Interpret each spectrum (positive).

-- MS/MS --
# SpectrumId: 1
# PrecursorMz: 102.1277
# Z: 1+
41.0390 (117) C3H5+
43.0540 (91) C3H7+
44.0498 (143) C2H6N+
46.0655 (761) C2H8N+
57.0695 (78) C4H9+
58.0653 (999) C3H8N+
60.0812 (52) C3H10N+
72.0807 (141) C4H10N+
74.0961 (539) C4H12N+
102.1277 (628) C6H16N+ precursor
ID: [M+H]+ of C6H15N, probably Triethylamine, CCN(CC)CC. Class: Organonitrogen compounds.
Structure candidates for C6H15N [M+H]+, most likely first: Triethylamine, CCN(CC)CC (80%); none of these (20%)

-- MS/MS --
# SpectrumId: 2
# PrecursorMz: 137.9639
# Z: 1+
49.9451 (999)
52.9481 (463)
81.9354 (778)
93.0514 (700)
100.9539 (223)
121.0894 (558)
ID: Reads as inorganic or metal-containing ion.

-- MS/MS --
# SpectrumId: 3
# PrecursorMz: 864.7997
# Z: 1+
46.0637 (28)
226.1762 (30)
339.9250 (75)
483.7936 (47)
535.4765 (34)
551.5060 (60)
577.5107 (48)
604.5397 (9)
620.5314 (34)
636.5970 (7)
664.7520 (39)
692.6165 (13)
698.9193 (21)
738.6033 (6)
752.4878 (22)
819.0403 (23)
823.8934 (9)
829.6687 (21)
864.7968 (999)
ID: Ion formula probably C54H106NO6+.

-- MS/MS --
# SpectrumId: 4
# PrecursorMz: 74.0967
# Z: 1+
44.0500 (340) C2H6N+
45.0577 (92)
46.0655 (999) C2H8N+
74.0966 (190) C4H12N+ precursor
ID: Composition C4H12N+; not identified further. Possibly formed in the source.

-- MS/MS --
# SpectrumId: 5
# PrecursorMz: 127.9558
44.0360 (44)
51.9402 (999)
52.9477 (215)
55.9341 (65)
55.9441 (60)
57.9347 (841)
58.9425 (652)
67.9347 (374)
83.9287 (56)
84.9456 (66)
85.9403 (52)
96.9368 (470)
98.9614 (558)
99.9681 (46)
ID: Reads as inorganic or metal-containing ion.

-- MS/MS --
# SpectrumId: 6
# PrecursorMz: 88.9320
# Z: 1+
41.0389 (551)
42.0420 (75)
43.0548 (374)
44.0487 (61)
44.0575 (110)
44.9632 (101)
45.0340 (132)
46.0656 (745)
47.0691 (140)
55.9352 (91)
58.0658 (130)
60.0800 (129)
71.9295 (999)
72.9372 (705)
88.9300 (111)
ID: Likely iron adduct ion: FeHO2+.

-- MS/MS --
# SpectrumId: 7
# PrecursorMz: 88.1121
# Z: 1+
41.0392 (430) C3H5+
43.0545 (423) C3H7+
44.0500 (181) C2H6N+
46.0655 (999) C2H8N+
55.9344 (48)
60.0812 (79) C3H10N+
88.1108 (102)
ID: Ion C5H14N+, likely [M+H]+ of C5H13N; structure open. Class: Organonitrogen compounds.
Structure candidates for C5H13N [M+H]+, most likely first: N-ethylpropan-1-amine, CCCNCC (16%); N,N-dimethylpropan-1-amine, CCCN(C)C (8%); N-ethylpropan-2-amine, CCNC(C)C (4%); methanidyl-methyl-propan-2-ylazanium, [CH2-][NH+](C)C(C)C (3%); none of these (69%)

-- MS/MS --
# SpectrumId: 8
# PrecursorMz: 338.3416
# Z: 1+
55.0544 (233) C4H7+
57.0701 (576) C4H9+
67.0546 (145) C5H7+
69.0699 (491) C5H9+
71.0855 (441) C5H11+
81.0702 (428) C6H9+
83.0850 (999) C6H11+
85.1009 (318) C6H13+
93.0699 (153) C7H9+
95.0853 (411) C7H11+
97.1012 (599) C7H13+
100.0759 (284) C5H10NO+
109.1005 (301) C8H13+
111.1170 (155) C8H15+
114.0914 (191) C6H12NO+
121.1014 (477) C9H13+
128.1068 (312) C7H14NO+
135.1162 (317) C10H15+
142.1222 (157) C8H16NO+
149.1335 (181)
303.3031 (196)
338.3407 (180) C22H44NO+ precursor
ID: Ion C22H44NO+, likely [M+H]+ of C22H43NO; structure open. Class: Fatty Acyls.

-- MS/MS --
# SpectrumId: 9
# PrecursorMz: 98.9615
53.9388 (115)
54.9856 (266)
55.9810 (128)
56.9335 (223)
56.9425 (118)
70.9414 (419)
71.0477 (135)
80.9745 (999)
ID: Reads as inorganic or metal-containing ion.

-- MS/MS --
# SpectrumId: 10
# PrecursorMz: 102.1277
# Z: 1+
41.0389 (98) C3H5+
46.0656 (401) C2H8N+
57.0708 (76)
58.0653 (999) C3H8N+
67.9345 (56)
72.0807 (198) C4H10N+
74.0966 (321) C4H12N+
102.1272 (388) C6H16N+ precursor
ID: [M+H]+ of C6H15N, probably Triethylamine, CCN(CC)CC. Class: Organonitrogen compounds.
Structure candidates for C6H15N [M+H]+, most likely first: Triethylamine, CCN(CC)CC (80%); none of these (20%)

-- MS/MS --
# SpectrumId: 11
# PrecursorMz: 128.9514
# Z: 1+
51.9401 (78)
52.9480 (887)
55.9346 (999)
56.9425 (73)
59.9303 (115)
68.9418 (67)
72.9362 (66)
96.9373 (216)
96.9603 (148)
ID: Reads as inorganic or metal-containing ion.

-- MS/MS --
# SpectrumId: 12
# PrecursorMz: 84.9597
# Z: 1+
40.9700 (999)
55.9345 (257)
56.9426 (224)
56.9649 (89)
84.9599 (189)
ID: Reads as inorganic or metal-containing ion.

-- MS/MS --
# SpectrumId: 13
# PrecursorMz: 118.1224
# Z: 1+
42.0336 (40) C2H4N+
44.0499 (995) C2H6N+
45.0342 (264) C2H5O+
46.0652 (198) C2H8N+
55.9351 (127)
58.0652 (777) C3H8N+
59.0729 (999)
62.0437 (51)
67.9354 (297)
68.9339 (83)
68.9413 (83)
71.9286 (170)
72.0809 (872) C4H10N+
72.9368 (161)
74.0964 (339) C4H12N+
76.9323 (81)
83.9295 (72)
85.9376 (124)
90.0909 (52) C4H12NO+
90.9031 (51)
100.1127 (183) C6H14N+
118.1221 (113) C6H16NO+ precursor
ID: [M+H]+ of C6H15NO, probably N,N-Diethylethanolamine, CCN(CC)CCO.
Structure candidates for C6H15NO [M+H]+, most likely first: N,N-Diethylethanolamine, CCN(CC)CCO (77%); none of these (23%)

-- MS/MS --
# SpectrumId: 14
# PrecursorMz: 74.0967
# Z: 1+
44.0499 (265) C2H6N+
45.0576 (53)
46.0655 (999) C2H8N+
74.0967 (165) C4H12N+ precursor
ID: Composition C4H12N+; not identified further. Possibly formed in the source.

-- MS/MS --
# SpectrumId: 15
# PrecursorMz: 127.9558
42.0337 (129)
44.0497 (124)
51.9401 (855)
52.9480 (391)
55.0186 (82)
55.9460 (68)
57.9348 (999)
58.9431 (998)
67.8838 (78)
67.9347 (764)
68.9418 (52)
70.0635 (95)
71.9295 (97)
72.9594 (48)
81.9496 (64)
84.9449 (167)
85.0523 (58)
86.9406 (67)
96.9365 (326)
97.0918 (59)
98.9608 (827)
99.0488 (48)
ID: Reads as inorganic or metal-containing ion.

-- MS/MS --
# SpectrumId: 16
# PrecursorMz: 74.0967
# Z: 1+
44.0498 (211) C2H6N+
45.0579 (48)
46.0655 (999) C2H8N+
74.0965 (176) C4H12N+ precursor
ID: Composition C4H12N+; not identified further. Possibly formed in the source.

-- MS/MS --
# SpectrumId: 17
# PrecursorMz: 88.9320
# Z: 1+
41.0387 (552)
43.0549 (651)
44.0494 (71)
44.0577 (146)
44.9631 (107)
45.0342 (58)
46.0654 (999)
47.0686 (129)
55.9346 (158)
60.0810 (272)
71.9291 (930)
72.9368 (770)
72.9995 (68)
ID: Likely iron adduct ion: FeHO2+.

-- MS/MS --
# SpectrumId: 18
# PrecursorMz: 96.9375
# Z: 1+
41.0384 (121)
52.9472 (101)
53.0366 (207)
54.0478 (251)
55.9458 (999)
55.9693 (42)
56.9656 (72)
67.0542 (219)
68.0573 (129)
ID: Mass differences fit CO2 to 52.9472.

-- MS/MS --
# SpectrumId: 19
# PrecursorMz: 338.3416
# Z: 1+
43.0542 (206) C3H7+
57.0699 (999) C4H9+
69.0699 (784) C5H9+
71.0848 (352) C5H11+
81.0705 (243) C6H9+
83.0852 (661) C6H11+
85.1006 (370) C6H13+
86.0600 (260) C4H8NO+
93.0689 (172) C7H9+
95.0856 (366) C7H11+
97.0654 (151) C6H9O+
97.1008 (474) C7H13+
100.0754 (216) C5H10NO+
111.0809 (160) C7H11O+
111.1156 (231)
123.1164 (231) C9H15+
128.1059 (204) C7H14NO+
135.1177 (250) C10H15+
139.1115 (161) C9H15O+
149.1312 (180)
163.1475 (157) C12H19+
303.3029 (151)
ID: Ion C22H44NO+, likely [M+H]+ of C22H43NO; structure open. Class: Fatty Acyls.

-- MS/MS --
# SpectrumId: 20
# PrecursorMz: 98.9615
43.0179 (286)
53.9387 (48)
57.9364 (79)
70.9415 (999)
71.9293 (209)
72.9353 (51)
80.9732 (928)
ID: Reads as inorganic or metal-containing ion.

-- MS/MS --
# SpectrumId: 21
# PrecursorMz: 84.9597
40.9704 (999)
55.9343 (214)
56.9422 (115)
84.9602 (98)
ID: Reads as inorganic or metal-containing ion.

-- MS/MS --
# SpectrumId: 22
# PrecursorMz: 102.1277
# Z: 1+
41.0390 (111) C3H5+
44.0498 (71) C2H6N+
46.0654 (375) C2H8N+
57.0697 (58) C4H9+
58.0654 (999) C3H8N+
72.0810 (201) C4H10N+
74.0963 (373) C4H12N+
102.1276 (433) C6H16N+ precursor
ID: [M+H]+ of C6H15N, probably Triethylamine, CCN(CC)CC. Class: Organonitrogen compounds.
Structure candidates for C6H15N [M+H]+, most likely first: Triethylamine, CCN(CC)CC (80%); none of these (20%)

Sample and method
Source: Homo sapiens
Instrument: 6545 Q-TOF LC/MS
Run details: dose: 05 uL injection
Study: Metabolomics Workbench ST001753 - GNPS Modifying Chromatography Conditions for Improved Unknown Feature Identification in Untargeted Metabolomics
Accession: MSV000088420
